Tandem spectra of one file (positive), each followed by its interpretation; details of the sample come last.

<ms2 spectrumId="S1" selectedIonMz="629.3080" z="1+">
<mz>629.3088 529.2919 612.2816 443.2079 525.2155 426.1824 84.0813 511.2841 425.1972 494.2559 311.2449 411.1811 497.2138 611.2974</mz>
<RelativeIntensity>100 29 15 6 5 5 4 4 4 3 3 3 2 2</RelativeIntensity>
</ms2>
Losses from the precursor: NH3 to 612.2816. By mass alone: 84.0813 C5H10N+. No formula scored well. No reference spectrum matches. It comes off at 1.8 min.

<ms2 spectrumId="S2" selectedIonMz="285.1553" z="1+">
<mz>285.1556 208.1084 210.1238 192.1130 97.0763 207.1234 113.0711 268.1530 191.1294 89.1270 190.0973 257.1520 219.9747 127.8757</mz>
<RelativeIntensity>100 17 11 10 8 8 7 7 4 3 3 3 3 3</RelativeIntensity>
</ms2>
Tentative composition C12H21N4O4+. Estimated probability 0.71. It comes off at 2.0 min.
Peak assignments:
  m/z 97.0763 C5H9N2+
  m/z 113.0711 C5H9N2O+
  m/z 190.0973 C10H12N3O+
  m/z 191.1294 C10H15N4+
  m/z 192.1130 C10H14N3O+
  m/z 207.1234 C10H15N4O+
  m/z 208.1084 C10H14N3O2+
  m/z 210.1238 C10H16N3O2+
  m/z 268.1530 C12H20N4O3+•
  m/z 285.1556 C12H21N4O4+ (precursor)

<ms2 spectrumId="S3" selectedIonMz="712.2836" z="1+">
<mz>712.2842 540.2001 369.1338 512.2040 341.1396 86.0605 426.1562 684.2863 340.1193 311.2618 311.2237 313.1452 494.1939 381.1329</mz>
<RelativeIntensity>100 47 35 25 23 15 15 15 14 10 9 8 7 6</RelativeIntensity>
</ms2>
By mass alone: 86.0605 C4H8NO+. Candidate ion formulas, none certain: C37H43N3NaO10+ (94% of fragment height). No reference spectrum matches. It comes off at 3.3 min.

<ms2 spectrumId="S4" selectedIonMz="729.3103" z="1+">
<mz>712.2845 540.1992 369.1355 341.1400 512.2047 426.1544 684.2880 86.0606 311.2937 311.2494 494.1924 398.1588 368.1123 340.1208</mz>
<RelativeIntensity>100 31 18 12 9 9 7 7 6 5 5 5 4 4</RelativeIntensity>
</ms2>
Losses from the precursor: NH3 to 712.2845. By mass alone: 86.0606 C4H8NO+. Candidate ion formulas, none certain: C37H46N4NaO10+ (91% of fragment height); C37H44F3N4O8+ (94% of fragment height). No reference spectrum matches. It comes off at 3.4 min.

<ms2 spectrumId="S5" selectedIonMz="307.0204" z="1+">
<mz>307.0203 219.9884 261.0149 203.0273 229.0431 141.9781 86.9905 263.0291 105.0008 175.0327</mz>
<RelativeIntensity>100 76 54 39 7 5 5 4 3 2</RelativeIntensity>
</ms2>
Tentatively O=C(O)C1CSC(c2csc(-c3ccccc3O)n2)=N1 (C13H10N2O3S2, [M+H]+). Estimated probability 0.55. It comes off at 9.8 min.
Peak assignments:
  m/z 86.9905 C3H3OS+
  m/z 105.0008 C3H5O2S+
  m/z 141.9781 C5H4NS2+
  m/z 203.0273 C10H7N2OS+
  m/z 219.9884 C10H6NOS2+
  m/z 229.0431 C12H9N2OS+
  m/z 261.0149 C12H9N2OS2+
  m/z 307.0203 C13H11N2O3S2+ (precursor)
Candidates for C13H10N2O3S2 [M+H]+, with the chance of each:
  55% O=C(O)C1CSC(c2csc(-c3ccccc3O)n2)=N1
  6% C=COc1ccc2nc(C3=NC(C(=O)O)CS3)sc2c1
  3% O=C(O)C1CSC(C=Cc2nc3ccc(O)cc3s2)=N1
  36% none of these

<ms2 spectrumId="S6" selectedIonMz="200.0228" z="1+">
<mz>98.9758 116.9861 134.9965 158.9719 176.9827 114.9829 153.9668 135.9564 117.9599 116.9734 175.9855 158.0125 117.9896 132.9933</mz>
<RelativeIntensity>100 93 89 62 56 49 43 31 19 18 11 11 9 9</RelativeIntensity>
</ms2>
Reads as inorganic or metal-containing ion. Estimated probability 0.80. It comes off at 15.1 min.

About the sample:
Mass spectrometer: Q Exactive
This injection: run type: standard; setting: pH 8; material: siderophore standard mixture; dose: 0; treatment: no metal added
Data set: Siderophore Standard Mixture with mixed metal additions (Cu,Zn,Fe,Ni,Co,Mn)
